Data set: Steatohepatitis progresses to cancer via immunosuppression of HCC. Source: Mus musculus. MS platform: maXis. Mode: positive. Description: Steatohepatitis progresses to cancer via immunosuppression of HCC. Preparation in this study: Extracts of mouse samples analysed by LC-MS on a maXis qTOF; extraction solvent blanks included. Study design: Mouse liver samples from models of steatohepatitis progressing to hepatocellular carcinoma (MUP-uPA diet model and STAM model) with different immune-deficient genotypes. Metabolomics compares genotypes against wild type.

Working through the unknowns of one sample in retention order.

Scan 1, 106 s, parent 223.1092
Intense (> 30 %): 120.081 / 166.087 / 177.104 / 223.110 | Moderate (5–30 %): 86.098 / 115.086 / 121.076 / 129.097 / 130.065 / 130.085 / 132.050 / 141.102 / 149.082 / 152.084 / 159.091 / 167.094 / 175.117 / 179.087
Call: Tentatively Glycyl-phenylalanine, NCC(=O)NC(Cc1ccccc1)C(=O)O or a related isomer (C11H14N2O3, [M+H]+). Estimated probability 0.58.
Assigned peaks: 223.110 precursor; 166.087 C9H12NO2+ loss of C2H3NO; 159.091 C10H11N2+ loss of CH2O2 + H2O; 141.102 C7H13N2O+ loss of C4H2O2; 130.085 C6H12NO2+ loss of C5H3NO; 130.065 C9H8N+ loss of C2H7NO3; 121.076 C7H9N2+; 120.081 C8H10N+; 115.086 C5H11N2O+; 86.098 C5H12N+
Structure candidates for C11H14N2O3 [M+H]+, most likely first: Glycyl-phenylalanine, NCC(=O)NC(Cc1ccccc1)C(=O)O: 0.58; other: 0.42

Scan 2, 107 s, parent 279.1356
Intense (> 30 %): 116.071 / 120.081 / 136.077 / 279.138 | Moderate (5–30 %): 86.097 / 110.073 / 129.103 / 137.077 / 156.076 / 173.128 / 187.108 / 187.142 / 189.089 / 205.100 / 244.165 / 260.150 / 270.175 / 271.151
Call: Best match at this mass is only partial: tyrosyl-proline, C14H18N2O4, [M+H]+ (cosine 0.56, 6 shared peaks). Candidate ion formulas, none certain: C14H19N2O4+, score 0.09. Low-mass fragments fit 120.081 C8H10N+, 116.071 C5H10NO2+, 86.097 C5H12N+. Commonly read as 120.081 (phenylalanine immonium), 86.097 (leucine or isoleucine immonium), though other structures fit.

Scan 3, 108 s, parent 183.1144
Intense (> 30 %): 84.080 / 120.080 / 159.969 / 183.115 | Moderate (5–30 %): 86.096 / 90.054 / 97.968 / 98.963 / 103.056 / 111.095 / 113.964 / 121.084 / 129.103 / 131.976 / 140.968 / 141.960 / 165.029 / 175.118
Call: Unknown.

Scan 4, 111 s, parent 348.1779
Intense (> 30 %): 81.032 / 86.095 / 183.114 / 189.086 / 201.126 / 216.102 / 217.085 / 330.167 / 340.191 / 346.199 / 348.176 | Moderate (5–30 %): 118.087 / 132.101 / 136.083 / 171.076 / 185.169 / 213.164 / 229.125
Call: Best ion formula, uncertain: C14H26N3O7+. This scan alone may not settle the call. Estimated probability 0.78.
Assigned peaks: 348.176 precursor; 330.167 C14H24N3O6+ loss of H2O; 217.085 C13H13O3+; 216.102 C13H14NO2+; 189.086 C7H13N2O4+; 183.114 C9H15N2O2+; 171.076 C7H11N2O3+; 132.101 C6H14NO2+; 118.087 C5H12NO2+; 86.095 C5H12N+
Structure candidates for C14H25N3O7 [M+H]+, most likely first: Ser-Glu-Leu, CC(C)CC(NC(=O)C(CCC(=O)O)NC(=O)C(N)CO)C(=O)O: 0.06; Ile-Glu-Ser, CCC(C)C(N)C(=O)NC(CCC(=O)O)C(=O)NC(CO)C(=O)O: 0.04; Leu-Ser-Glu, CC(C)CC(N)C(=O)NC(CO)C(=O)NC(CCC(=O)O)C(=O)O: 0.04; Ser-Glu-Ile, CCC(C)C(NC(=O)C(CCC(=O)O)NC(=O)C(N)CO)C(=O)O: 0.04; Ile-Asp-Thr, CCC(C)C(N)C(=O)NC(CC(=O)O)C(=O)NC(C(=O)O)C(C)O: 0.03; other: 0.79

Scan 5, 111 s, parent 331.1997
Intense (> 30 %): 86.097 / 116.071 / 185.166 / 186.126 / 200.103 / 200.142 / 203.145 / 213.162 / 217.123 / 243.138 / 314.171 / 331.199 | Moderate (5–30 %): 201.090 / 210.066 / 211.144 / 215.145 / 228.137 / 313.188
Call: Ion C14H27N4O5+, likely [M+H]+ of C14H26N4O5; structure open. This scan alone may not settle the call. Estimated probability 0.87.
Assigned peaks: 331.199 precursor; 314.171 C14H24N3O5+ loss of NH3; 313.188 C14H25N4O4+ loss of H2O; 211.144 C11H19N2O2+; 200.103 C8H14N3O3+; 186.126 C13H16N+; 185.166 C10H21N2O+; 116.071 C5H10NO2+; 86.097 C5H12N+

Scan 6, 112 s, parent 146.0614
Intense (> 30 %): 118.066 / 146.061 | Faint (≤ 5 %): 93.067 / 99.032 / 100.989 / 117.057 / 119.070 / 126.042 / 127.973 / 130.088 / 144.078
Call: The ion is C9H8NO+. This scan alone may not settle the call. Estimated probability 0.93.
Assigned peaks: 146.061 precursor; 118.066 C8H8N+ loss of CO

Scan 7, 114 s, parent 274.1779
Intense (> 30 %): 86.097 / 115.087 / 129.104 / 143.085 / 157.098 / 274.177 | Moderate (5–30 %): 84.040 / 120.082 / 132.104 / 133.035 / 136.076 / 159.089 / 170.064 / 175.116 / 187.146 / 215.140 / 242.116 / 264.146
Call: Best ion formula, uncertain: C12H24N3O4+. This scan alone may not settle the call. Estimated probability 0.82.
Assigned peaks: 274.177 precursor; 215.140 C10H19N2O3+ loss of C2H5NO; 187.146 C9H19N2O2+ loss of C3H5NO2; 157.098 C7H13N2O2+; 143.085 C11H11+; 136.076 C8H10NO+; 129.104 C6H13N2O+; 115.087 C5H11N2O+; 86.097 C5H12N+
Structure candidates for C12H23N3O4 [M+H]+, most likely first: Ala-Ala-Leu, CC(C)CC(NC(=O)C(C)NC(=O)C(C)N)C(=O)O: 0.22; Ala-Ala-Ile, CCC(C)C(NC(=O)C(C)NC(=O)C(C)N)C(=O)O: 0.05; other: 0.73

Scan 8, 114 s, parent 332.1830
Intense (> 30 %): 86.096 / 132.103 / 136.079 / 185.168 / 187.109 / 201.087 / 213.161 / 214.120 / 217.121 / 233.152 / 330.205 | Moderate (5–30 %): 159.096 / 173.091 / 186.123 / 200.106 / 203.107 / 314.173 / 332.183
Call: Ion C14H26N3O6+, likely [M+H]+ of C14H25N3O6; structure open. Estimated probability 0.96.
Assigned peaks: 332.183 precursor; 314.173 C14H24N3O5+ loss of H2O; 213.161 C11H21N2O2+; 203.107 C13H15O2+; 201.087 C8H13N2O4+; 200.106 C13H14NO+; 187.109 C8H15N2O3+; 186.123 C8H16N3O2+; 173.091 C7H13N2O3+; 132.103 C6H14NO2+; 86.096 C5H12N+

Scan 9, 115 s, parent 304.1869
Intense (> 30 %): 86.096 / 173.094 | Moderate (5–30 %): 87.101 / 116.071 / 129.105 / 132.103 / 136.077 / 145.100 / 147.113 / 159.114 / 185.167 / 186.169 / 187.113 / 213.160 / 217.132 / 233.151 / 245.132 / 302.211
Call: Candidate ion formulas, none certain: C13H26N3O5+, score 0.77. If right, neutral C13H25N3O5, [M+H]+. If C13H26N3O5+: peaks explained: 233.151 C10H21N2O4+, 213.160 C11H21N2O2+, 173.094 C7H13N2O3+, 159.114 C7H15N2O2+, 147.113 C6H15N2O2+, 145.100 C11H13+, 136.077 C8H10NO+, 132.103 C6H14NO2+, 116.071 C5H10NO2+, 86.096 C5H12N+.

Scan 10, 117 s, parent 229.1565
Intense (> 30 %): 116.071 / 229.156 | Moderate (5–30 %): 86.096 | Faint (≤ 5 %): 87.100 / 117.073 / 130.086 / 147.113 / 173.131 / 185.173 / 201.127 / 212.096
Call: Tentatively H-Ile-Pro-OH, CCC(C)C(N)C(=O)N1CCCC1C(=O)O or a related isomer (C11H20N2O3, [M+H]+). Estimated probability 0.51.
Assigned peaks: 229.156 precursor; 116.071 C5H10NO2+; 86.096 C5H12N+
Structure candidates for C11H20N2O3 [M+H]+, most likely first: H-Ile-Pro-OH, CCC(C)C(N)C(=O)N1CCCC1C(=O)O: 0.18; Leucylproline, CC(C)CC(N)C(=O)N1CCCC1C(=O)O: 0.14; other: 0.68

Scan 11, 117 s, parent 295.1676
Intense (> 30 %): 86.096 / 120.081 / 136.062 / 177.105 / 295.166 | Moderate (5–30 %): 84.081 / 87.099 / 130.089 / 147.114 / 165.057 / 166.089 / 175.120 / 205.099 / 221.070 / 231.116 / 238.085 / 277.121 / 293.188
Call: [M+H]+ of C15H22N2O4; probably H-Leu-Tyr-OH, CC(C)CC(N)C(=O)NC(Cc1ccc(O)cc1)C(=O)O or a near isomer. Estimated probability 0.77.
Assigned peaks: 295.166 precursor; 205.099 C11H13N2O2+ loss of C4H10O2; 147.114 C6H15N2O2+; 136.062 C4H10NO4+; 120.081 C8H10N+; 86.096 C5H12N+; 84.081 C5H10N+
Structure candidates for C15H22N2O4 [M+H]+, most likely first: H-Leu-Tyr-OH, CC(C)CC(N)C(=O)NC(Cc1ccc(O)cc1)C(=O)O: 0.19; Ile-Tyr, CCC(C)C(N)C(=O)NC(Cc1ccc(O)cc1)C(=O)O: 0.10; other: 0.71

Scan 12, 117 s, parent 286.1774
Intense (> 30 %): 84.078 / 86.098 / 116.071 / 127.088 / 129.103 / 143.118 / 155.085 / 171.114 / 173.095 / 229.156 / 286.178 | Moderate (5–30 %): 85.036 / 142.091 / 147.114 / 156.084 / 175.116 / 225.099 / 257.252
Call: Ion C13H24N3O4+, likely [M+H]+ of C13H23N3O4; structure open. This scan alone may not settle the call. Estimated probability 0.77.
Assigned peaks: 286.178 precursor; 229.156 C11H21N2O3+ loss of C2H3NO; 173.095 C12H13O+; 171.114 C8H15N2O2+; 155.085 C12H11+; 147.114 C6H15N2O2+; 143.118 C7H15N2O+; 129.103 C6H13N2O+; 127.088 C6H11N2O+; 116.071 C5H10NO2+; 86.098 C5H12N+
Structure candidates for C13H23N3O4 [M+H]+, most likely first: Gly-Leu-Pro, CC(C)CC(NC(=O)CN)C(=O)N1CCCC1C(=O)O: 0.11; CC(C)CC(N)C(=O)NCC(=O)N1CCCC1C(=O)O: 0.10; Gly-Ile-Pro, CCC(C)C(NC(=O)CN)C(=O)N1CCCC1C(=O)O: 0.07; Ala-Val-Pro, CC(N)C(=O)NC(C(=O)N1CCCC1C(=O)O)C(C)C: 0.05; Val-Ala-Pro, CC(NC(=O)C(N)C(C)C)C(=O)N1CCCC1C(=O)O: 0.04; other: 0.63

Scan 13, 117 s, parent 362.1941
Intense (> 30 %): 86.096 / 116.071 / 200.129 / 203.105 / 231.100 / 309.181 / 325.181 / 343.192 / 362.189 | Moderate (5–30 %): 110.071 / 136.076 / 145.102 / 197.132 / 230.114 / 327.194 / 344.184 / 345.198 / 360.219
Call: Ion C15H28N3O7+, likely [M+H]+ of C15H27N3O7; structure open. This scan alone may not settle the call. Estimated probability 0.85.
Assigned peaks: 362.189 precursor; 344.184 C15H26N3O6+ loss of H2O; 231.100 C14H15O3+; 230.114 C9H16N3O4+; 203.105 C13H15O2+; 200.129 C10H18NO3+; 145.102 C11H13+; 136.076 C8H10NO+; 116.071 C5H10NO2+; 110.071 C5H8N3+; 86.096 C5H12N+

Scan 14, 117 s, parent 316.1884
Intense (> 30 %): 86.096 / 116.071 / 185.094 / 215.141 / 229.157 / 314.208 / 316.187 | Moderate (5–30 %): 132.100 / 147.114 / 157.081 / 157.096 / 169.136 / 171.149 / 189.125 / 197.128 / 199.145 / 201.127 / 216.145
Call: Best ion formula, uncertain: C14H26N3O5+. This scan alone may not settle the call. Estimated probability 0.68.
Assigned peaks: 316.187 precursor; 199.145 C10H19N2O2+; 197.128 C10H17N2O2+; 185.094 C8H13N2O3+; 171.149 C9H19N2O+; 157.096 C7H13N2O2+; 147.114 C6H15N2O2+; 132.100 C6H14NO2+; 116.071 C5H10NO2+; 86.096 C5H12N+

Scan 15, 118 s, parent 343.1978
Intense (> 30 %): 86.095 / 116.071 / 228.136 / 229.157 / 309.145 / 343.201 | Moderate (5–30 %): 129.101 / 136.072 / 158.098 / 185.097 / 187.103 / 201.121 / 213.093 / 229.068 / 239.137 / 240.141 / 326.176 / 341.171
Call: Best ion formula, uncertain: C15H27N4O5+. This scan alone may not settle the call. Estimated probability 0.76.
Assigned peaks: 343.201 precursor; 185.097 C13H13O+; 136.072 C3H10N3O3+; 129.101 C6H13N2O+; 116.071 C5H10NO2+; 86.095 C5H12N+

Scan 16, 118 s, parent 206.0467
Intense (> 30 %): 178.051 / 206.047 | Moderate (5–30 %): 132.045 / 146.063 / 160.041 / 179.054 / 188.036 / 188.073 | Faint (≤ 5 %): 86.096 / 98.063 / 110.070 / 118.062 / 120.080 / 125.992 / 142.066 / 144.082 / 179.139 / 189.068
Call: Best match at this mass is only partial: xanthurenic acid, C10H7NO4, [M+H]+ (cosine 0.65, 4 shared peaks). Candidate ion formulas, none certain: C10H8NO4+, score 0.55; C7H12NO4S+, score 0.15. If right, neutral C10H7NO4, [M+H]+. If C10H8NO4+: assigned ions: 178.051 C9H8NO3+, 160.041 C9H6NO2+, 132.045 C8H6NO+. Mass differences fit H2O to 188.036, CO to 178.051, CH2O2 to 160.041, C2H2O3 to 132.045.

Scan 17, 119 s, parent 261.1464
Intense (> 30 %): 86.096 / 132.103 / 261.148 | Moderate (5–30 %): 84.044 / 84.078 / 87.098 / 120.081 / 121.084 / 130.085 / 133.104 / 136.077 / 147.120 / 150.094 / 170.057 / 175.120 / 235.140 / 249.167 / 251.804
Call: Mass differences fit C5H7NO3 to 132.103. Low-mass fragments fit 132.103 C6H14NO2+, 121.084 C5H13O3+, 86.096 C5H12N+. Commonly read as 86.096 (leucine or isoleucine immonium), though other structures fit.

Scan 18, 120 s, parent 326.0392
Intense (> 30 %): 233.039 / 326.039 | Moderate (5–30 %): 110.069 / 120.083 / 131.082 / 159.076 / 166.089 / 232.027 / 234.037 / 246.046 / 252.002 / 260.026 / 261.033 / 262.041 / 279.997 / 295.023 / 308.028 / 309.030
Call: Likely Urothion, CSc1c(C(O)CO)sc2nc3nc(N)[nH]c(=O)c3nc12 (C11H11N5O3S2, [M+H]+). Estimated probability 0.75.
Assigned peaks: 326.039 precursor; 308.028 C11H10N5O2S2+ loss of H2O; 279.997 C9H6N5O2S2+ loss of C2H6O; 260.026 C7H10N5O2S2+ loss of C4H2O; 252.002 C8H6N5OS2+ loss of C3H6O2; 232.027 C9H6N5OS+ loss of C2H6O2S; 110.069 C5H8N3+
Structure candidates for C11H11N5O3S2 [M+H]+, most likely first: Urothion, CSc1c(C(O)CO)sc2nc3nc(N)[nH]c(=O)c3nc12: 0.75; other: 0.25

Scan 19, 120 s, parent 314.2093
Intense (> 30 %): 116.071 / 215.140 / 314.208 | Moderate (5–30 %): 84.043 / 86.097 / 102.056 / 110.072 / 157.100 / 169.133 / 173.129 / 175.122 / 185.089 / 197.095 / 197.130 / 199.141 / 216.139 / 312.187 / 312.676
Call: Ion C15H28N3O4+, likely [M+H]+ of C15H27N3O4; structure open. Estimated probability 0.90.
Assigned peaks: 314.208 precursor; 216.139 C14H18NO+ loss of CH10N2O3; 215.140 C10H19N2O3+ loss of C5H9NO; 197.130 C10H17N2O2+; 173.129 C8H17N2O2+; 169.133 C9H17N2O+; 157.100 C12H13+; 116.071 C5H10NO2+; 110.072 C5H8N3+; 102.056 C4H8NO2+; 86.097 C5H12N+; 84.043 C4H6NO+

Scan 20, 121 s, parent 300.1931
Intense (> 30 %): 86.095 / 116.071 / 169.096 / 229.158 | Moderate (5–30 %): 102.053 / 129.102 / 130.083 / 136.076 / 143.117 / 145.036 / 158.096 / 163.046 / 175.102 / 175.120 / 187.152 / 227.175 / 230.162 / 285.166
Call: Ion C14H26N3O4+, likely [M+H]+ of C14H25N3O4; structure open. This scan alone may not settle the call. Estimated probability 0.77.
Assigned peaks: 227.175 C12H23N2O2+ loss of C2H3NO2; 169.096 C8H13N2O2+; 158.096 C11H12N+; 143.117 C7H15N2O+; 136.076 C8H10NO+; 129.102 C6H13N2O+; 116.071 C5H10NO2+; 86.095 C5H12N+
Structure candidates for C14H25N3O4 [M+H]+, most likely first: Ala-Pro-Ile, CCC(C)C(NC(=O)C1CCCN1C(=O)C(C)N)C(=O)O: 0.15; Ala-Pro-Leu, CC(C)CC(NC(=O)C1CCCN1C(=O)C(C)N)C(=O)O: 0.06; other: 0.79

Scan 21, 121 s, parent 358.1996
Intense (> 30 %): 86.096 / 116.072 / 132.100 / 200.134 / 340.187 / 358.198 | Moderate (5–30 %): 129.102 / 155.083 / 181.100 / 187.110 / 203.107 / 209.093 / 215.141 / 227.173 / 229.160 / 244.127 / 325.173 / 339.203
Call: Best ion formula, uncertain: C16H28N3O6+. This scan alone may not settle the call. Estimated probability 0.77.
Assigned peaks: 358.198 precursor; 340.187 C16H26N3O5+ loss of H2O; 244.127 C10H18N3O4+; 227.173 C12H23N2O2+; 209.093 C10H13N2O3+; 203.107 C13H15O2+; 187.110 C13H15O+; 181.100 C14H13+; 155.083 C7H11N2O2+; 132.100 C6H14NO2+; 129.102 C6H13N2O+; 116.072 C5H10NO2+; 86.096 C5H12N+

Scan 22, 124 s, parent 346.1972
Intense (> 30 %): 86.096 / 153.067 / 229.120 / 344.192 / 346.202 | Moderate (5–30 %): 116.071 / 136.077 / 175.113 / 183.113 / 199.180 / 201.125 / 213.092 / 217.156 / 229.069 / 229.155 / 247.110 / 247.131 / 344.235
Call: Mass differences fit C5H7NO3 to 217.156. Low-mass fragments fit 116.071 C5H10NO2+, 86.096 C5H12N+. Commonly read as 86.096 (leucine or isoleucine immonium), though other structures fit.

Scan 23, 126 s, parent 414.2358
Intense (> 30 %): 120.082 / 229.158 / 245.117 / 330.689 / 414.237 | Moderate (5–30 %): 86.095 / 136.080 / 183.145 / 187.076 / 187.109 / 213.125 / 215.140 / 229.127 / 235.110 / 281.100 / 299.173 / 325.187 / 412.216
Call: Ion C18H32N5O6+, likely [M+H]+ of C18H31N5O6; structure open. This scan alone may not settle the call. Estimated probability 0.91.
Assigned peaks: 414.237 precursor; 325.187 C15H25N4O4+ loss of C3H7NO2; 281.100 C14H17O6+; 245.117 C15H17O3+; 215.140 C10H19N2O3+; 213.125 C10H17N2O3+; 187.076 C12H11O2+; 120.082 C8H10N+; 86.095 C5H12N+

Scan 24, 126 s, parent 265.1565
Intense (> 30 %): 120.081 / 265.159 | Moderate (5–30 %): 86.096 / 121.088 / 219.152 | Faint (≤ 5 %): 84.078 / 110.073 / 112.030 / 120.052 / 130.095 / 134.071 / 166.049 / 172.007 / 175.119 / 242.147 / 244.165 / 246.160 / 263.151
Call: [M+H]+ of C14H20N2O3; probably Phenylalanylvaline, CC(C)C(NC(=O)C(N)Cc1ccccc1)C(=O)O or a near isomer. Class: Carboxylic acids and derivatives. Estimated probability 0.88.
Assigned peaks: 120.081 C8H10N+; 86.096 C5H12N+
Structure candidates for C14H20N2O3 [M+H]+, most likely first: Phenylalanylvaline, CC(C)C(NC(=O)C(N)Cc1ccccc1)C(=O)O: 0.88; other: 0.12

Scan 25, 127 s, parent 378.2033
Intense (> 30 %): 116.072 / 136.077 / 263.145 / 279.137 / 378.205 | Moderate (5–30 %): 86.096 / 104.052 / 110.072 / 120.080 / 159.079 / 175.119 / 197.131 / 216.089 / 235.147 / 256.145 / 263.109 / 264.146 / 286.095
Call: Best ion formula, uncertain: C19H28N3O5+. This scan alone may not settle the call. Estimated probability 0.68.
Assigned peaks: 378.205 precursor; 256.145 C15H18N3O+; 235.147 C18H19+; 197.131 C15H17+; 136.077 C8H10NO+; 120.080 C8H10N+; 116.072 C5H10NO2+; 110.072 C5H8N3+; 86.096 C5H12N+
Structure candidates for C19H27N3O5 [M+H]+, most likely first: Val-Tyr-Pro, CC(C)C(N)C(=O)NC(Cc1ccc(O)cc1)C(=O)N1CCCC1C(=O)O: 0.24; Tyr-Val-Pro, CC(C)C(NC(=O)C(N)Cc1ccc(O)cc1)C(=O)N1CCCC1C(=O)O: 0.03; other: 0.73
